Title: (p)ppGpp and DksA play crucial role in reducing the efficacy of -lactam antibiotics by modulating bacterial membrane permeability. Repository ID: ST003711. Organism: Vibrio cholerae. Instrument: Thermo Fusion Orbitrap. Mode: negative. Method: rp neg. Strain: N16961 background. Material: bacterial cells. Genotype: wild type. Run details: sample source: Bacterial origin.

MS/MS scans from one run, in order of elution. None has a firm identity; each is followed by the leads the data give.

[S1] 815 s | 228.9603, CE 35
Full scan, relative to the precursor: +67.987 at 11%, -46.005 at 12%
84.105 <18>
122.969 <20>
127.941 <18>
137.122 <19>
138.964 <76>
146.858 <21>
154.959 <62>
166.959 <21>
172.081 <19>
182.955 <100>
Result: Reads as inorganic or metal-containing ion.

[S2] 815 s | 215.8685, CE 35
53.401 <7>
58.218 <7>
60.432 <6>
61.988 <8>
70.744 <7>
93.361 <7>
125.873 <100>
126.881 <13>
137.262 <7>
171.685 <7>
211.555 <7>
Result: Reads as inorganic or metal-containing ion.

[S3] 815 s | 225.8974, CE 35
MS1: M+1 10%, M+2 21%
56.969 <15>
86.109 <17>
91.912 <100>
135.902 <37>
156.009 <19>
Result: Reads as inorganic or metal-containing ion.

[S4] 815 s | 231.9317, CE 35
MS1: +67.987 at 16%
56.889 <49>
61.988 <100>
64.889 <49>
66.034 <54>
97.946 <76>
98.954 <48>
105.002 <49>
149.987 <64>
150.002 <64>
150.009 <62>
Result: Reads as inorganic or metal-containing ion. This scan alone may not settle the call.

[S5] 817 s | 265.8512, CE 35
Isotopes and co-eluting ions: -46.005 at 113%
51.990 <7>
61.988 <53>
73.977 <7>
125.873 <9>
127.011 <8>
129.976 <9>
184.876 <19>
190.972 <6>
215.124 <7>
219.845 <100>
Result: Reads as inorganic or metal-containing ion.

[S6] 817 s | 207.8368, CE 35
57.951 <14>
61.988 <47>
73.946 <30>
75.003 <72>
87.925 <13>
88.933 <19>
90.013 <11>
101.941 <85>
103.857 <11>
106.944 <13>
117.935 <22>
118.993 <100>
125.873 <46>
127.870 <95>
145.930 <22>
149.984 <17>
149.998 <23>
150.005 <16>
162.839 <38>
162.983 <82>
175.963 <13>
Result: Reads as inorganic or metal-containing ion. The spectrum may be mixed.

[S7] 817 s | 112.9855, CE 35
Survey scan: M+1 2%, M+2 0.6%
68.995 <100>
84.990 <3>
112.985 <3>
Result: Likely Trifluoroacetic acid, O=C(O)C(F)(F)F (C2HF3O2, [M-H]-). Likely class: Carboxylic acids and derivatives.
Structure candidates for C2HF3O2 [M-H]-, most likely first: Trifluoroacetic acid, O=C(O)C(F)(F)F: 81%; not listed: 19%
Peak formulas, by exact mass: m/z 112.985 C2F3O2- precursor; m/z 68.995 CF3-

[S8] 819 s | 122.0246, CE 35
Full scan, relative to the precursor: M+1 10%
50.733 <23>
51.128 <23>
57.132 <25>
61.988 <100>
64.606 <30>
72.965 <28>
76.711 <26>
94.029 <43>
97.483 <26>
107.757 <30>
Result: Best ion formula, uncertain: C6H4NO2-. This scan alone may not settle the call. Some main peaks are unassigned, so the spectrum may be mixed.

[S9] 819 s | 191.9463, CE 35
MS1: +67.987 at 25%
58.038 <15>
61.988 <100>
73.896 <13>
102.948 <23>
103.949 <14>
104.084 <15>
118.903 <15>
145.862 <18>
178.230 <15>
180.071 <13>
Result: Reads as inorganic or metal-containing ion. This scan alone may not settle the call.

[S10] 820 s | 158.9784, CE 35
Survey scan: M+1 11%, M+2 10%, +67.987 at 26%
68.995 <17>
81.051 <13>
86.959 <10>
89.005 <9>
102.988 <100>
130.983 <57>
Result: Reads as magnesium adduct ion (MgC3H3O6-). This scan alone may not settle the call.

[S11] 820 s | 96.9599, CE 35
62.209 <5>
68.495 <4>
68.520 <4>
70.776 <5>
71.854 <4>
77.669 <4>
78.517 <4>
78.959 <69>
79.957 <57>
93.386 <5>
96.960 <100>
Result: Reads as inorganic or metal-containing ion. This scan alone may not settle the call.

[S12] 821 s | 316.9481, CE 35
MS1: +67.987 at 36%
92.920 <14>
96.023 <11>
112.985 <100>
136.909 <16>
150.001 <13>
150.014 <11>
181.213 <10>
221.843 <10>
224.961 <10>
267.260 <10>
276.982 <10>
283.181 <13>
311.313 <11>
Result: Reads as inorganic or metal-containing ion.

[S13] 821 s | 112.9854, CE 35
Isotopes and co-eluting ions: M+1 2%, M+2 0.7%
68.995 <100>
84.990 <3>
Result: Tentatively Trifluoroacetic acid, O=C(O)C(F)(F)F (C2HF3O2, [M-H]-). Likely class: Carboxylic acids and derivatives.
Structure candidates for C2HF3O2 [M-H]-, most likely first: Trifluoroacetic acid, O=C(O)C(F)(F)F: 60%; not listed: 40%
Peak formulas, by exact mass: m/z 68.995 CF3-

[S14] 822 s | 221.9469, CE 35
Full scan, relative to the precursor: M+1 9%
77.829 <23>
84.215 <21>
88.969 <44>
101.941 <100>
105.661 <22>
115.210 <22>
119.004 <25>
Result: Reads as inorganic or metal-containing ion. This scan alone may not settle the call.

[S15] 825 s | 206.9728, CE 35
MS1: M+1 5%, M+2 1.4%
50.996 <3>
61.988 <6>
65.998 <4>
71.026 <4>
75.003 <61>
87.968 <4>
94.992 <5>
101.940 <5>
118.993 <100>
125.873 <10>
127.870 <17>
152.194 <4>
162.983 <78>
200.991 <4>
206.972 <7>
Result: Reads as inorganic or metal-containing ion.
